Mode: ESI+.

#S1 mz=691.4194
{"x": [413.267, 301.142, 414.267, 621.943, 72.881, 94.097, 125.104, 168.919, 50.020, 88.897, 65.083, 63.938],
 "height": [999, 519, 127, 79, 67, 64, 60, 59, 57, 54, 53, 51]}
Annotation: Ion formula probably C40H60NaO8+. A better scan would help confirm this. tR 990 s.

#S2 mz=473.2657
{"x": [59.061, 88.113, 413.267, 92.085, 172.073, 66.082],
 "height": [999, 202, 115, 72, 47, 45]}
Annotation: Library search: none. Ranked ion formulas (unconfirmed): C26H37N2O6+ (72% of fragment height). Fragments with one fitting formula: 88.113 C5H14N+, 59.061 C2H7N2+. tR 995 s.

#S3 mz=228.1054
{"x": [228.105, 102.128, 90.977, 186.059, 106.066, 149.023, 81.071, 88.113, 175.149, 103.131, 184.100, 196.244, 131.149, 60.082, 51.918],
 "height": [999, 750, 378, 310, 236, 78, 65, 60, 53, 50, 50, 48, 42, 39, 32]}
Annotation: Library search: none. Formula: undetermined. Precursor loses C3H6 to 186.059. Fragments with one fitting formula: 106.066 C7H8N+, 102.128 C6H16N+, 81.071 C6H9+. tR 998 s.

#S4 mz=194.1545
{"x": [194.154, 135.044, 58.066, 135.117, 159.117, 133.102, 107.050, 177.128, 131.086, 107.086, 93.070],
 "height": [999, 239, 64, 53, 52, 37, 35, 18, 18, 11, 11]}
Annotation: Fragments: 177.128 C12H17O+, 159.117 C12H15+, 135.117 C10H15+, 133.102 C10H13+, 107.050 C7H7O+, 58.066 C3H8N+. Likely formula C12H19NO ([M+H]+, ion C12H20NO+). tR 1024 s.

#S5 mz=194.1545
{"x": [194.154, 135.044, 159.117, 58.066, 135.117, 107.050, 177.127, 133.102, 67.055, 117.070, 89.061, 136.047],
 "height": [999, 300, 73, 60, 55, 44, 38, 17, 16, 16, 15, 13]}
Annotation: Likely formula C12H19NO ([M+H]+, ion C12H20NO+). tR 1050 s.

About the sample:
Organism: Homo sapiens
Preparation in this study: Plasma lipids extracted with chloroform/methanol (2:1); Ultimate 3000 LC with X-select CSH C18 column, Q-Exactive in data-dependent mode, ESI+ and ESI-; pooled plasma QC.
Material: plasma
Extract: chloroform/methanol (2:1)
Method: positive mode (ESI+)
Dataset: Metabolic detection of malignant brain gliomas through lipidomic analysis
